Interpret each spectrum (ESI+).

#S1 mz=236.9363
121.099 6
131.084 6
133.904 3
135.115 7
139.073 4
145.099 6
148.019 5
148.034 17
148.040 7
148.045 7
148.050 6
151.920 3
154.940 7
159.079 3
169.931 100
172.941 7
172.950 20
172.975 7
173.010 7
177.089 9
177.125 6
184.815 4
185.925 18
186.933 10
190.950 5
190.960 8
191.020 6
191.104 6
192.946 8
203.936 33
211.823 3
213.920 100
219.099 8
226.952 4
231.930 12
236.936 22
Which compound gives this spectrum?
Likely inorganic or metal-containing ion. (p = 0.80). tR 2.0 min.

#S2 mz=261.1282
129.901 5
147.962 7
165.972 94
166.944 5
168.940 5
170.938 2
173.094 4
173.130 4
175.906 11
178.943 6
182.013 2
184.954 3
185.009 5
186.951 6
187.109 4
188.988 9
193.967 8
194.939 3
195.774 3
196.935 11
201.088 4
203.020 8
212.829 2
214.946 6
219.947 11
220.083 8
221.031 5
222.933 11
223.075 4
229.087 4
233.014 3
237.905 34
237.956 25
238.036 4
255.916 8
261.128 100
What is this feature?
Best ion formula, uncertain: C10H22NaO6+. This ion alone may not settle the call. Much of the strong signal is not assigned to this ion. tR 2.1 min.

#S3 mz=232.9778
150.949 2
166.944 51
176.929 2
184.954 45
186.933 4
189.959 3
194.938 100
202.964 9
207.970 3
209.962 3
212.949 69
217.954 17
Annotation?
Likely inorganic or metal-containing ion. (p = 0.80). tR 2.2 min.

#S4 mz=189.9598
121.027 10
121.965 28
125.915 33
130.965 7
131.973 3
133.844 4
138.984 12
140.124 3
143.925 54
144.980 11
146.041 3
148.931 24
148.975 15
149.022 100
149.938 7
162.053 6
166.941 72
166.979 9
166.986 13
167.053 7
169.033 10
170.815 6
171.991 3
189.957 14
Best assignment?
Likely inorganic or metal-containing ion. (p = 0.80). tR 2.2 min.

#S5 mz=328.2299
125.914 3
132.007 3
133.084 33 C6H13O3+
149.927 4
154.175 4
177.110 13 C8H17O4+
198.001 3
235.911 6
239.094 5
239.146 7 C10H23O6+ loss of C4H11NO
240.907 7
254.868 9
263.903 6
282.851 3
283.172 100 C12H27O7+ loss of C2H7N
284.878 9
295.242 5
318.302 5
326.725 5
328.229 6 C14H34NO7+ precursor
Annotation?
C14H34NO7+; most likely C14H30O7 as [M+NH4]+. No structure assigned. A better scan would help confirm this. (p = 0.77). tR 2.3 min.
Candidates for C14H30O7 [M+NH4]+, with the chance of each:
7% CCOCCOCCOCCOCCOCCOCCO
3% CCC(O)COCCOCCOCCOCCOCCO
90% not listed

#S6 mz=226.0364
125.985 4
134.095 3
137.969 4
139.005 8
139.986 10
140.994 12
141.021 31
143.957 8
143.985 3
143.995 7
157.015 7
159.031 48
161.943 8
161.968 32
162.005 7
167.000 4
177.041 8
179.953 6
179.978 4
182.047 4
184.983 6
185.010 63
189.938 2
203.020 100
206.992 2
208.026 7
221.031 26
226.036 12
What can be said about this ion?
Likely calcium adduct ion: CaC8H12NO4+. (p = 0.88). tR 2.3 min.

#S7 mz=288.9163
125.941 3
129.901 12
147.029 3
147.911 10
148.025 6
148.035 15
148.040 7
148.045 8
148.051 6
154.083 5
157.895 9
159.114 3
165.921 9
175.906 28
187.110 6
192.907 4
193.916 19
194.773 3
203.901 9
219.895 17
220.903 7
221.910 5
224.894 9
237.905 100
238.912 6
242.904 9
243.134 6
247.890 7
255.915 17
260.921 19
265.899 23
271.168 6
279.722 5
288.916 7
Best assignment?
Likely inorganic or metal-containing ion. (p = 0.80). tR 2.4 min.

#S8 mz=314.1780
131.069 39 C6H11O3+
133.084 59 C6H13O3+
147.063 17 C6H11O4+
148.022 15
148.038 37
148.043 11
148.048 17
163.095 19 C7H15O4+
163.949 6
165.111 12 C7H17O4+
175.094 27
177.110 31 C8H17O4+
185.236 6
191.089 16
235.115 12 C10H19O6+ loss of C2H9NO2
251.146 16 C11H23O6+ loss of CH5NO2
254.114 11
269.156 31 C11H25O7+ loss of CH3NO
270.259 10
288.015 12
297.023 11
297.151 100 C12H25O8+ loss of NH3
Annotation?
Best ion formula, uncertain: C12H28NO8+. (p = 0.75). tR 2.4 min.

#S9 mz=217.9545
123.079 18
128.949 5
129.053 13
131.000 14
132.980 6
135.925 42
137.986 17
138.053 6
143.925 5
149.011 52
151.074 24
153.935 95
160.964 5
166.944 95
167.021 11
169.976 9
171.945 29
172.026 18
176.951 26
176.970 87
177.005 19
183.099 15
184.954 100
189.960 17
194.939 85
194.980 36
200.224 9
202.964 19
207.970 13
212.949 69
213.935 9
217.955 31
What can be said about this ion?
Likely inorganic or metal-containing ion. (p = 0.80). tR 2.4 min.

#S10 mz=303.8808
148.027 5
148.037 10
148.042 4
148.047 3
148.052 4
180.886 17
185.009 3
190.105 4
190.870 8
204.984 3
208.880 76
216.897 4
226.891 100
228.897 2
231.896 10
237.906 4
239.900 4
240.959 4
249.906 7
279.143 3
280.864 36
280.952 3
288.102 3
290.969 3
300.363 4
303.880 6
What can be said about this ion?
Likely inorganic or metal-containing ion. (p = 0.80). tR 2.4 min.

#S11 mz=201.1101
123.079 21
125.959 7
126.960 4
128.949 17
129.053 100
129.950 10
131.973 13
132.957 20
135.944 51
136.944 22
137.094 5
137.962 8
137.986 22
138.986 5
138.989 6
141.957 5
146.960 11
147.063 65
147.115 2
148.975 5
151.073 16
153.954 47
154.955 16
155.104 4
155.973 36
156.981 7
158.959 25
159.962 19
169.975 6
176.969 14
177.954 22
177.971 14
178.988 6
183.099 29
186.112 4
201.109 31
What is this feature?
C10H17O4+; most likely C10H16O4 as [M+H]+. No structure assigned. Much of the strong signal is not assigned to this ion. tR 2.4 min.

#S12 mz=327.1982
130.085 4
133.084 100 C6H13O3+
174.990 2
177.110 22 C8H17O4+
203.020 4
221.136 3
239.146 6 C10H23O6+ loss of C4H8O2
257.066 2
258.070 2
280.903 2
283.172 5 C12H27O7+ loss of C2H4O
286.064 12
304.076 6
327.197 23 C14H31O8+ precursor
What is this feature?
Tentatively heptaethylene glycol, OCCOCCOCCOCCOCCOCCOCCO (C14H30O8, [M+H]+). This ion alone may not settle the call. (p = 0.57). tR 2.6 min.

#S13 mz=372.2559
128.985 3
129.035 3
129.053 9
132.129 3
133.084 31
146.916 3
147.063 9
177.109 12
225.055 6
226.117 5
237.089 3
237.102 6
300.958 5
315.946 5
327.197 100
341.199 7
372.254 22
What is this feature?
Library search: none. Formula: undetermined. Mass differences fit C2H7N to 327.197. By mass alone: 133.084 C6H13O3+, 129.053 C6H9O3+. Possible markers: 133.084 (polyethylene glycol unit). tR 2.6 min.

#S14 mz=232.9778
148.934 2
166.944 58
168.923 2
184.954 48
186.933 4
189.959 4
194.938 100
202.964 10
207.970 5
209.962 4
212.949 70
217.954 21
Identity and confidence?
Likely inorganic or metal-containing ion. (p = 0.80). tR 2.6 min.

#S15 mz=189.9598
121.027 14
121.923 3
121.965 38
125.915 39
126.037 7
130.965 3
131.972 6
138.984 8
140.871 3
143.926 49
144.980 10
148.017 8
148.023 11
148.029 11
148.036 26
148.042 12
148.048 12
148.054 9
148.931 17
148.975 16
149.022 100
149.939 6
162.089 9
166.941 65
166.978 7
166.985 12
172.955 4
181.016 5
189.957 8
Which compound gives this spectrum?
Likely inorganic or metal-containing ion. (p = 0.80). tR 2.6 min.

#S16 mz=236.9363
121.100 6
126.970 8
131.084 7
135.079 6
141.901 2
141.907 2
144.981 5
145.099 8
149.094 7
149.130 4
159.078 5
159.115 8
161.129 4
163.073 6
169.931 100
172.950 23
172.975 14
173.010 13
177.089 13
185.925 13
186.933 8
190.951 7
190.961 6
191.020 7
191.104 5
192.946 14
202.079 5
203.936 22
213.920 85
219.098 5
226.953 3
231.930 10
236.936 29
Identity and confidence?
Likely inorganic or metal-containing ion. (p = 0.80). tR 2.7 min.

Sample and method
MS platform: Orbitrap Fusion
This injection: method: positive mode MS2, Orbitrap Fusion; run type: blank
Title: DOM Interlab-LCMS 2021 - lab20
Tags: DOM, Inter-Lab study
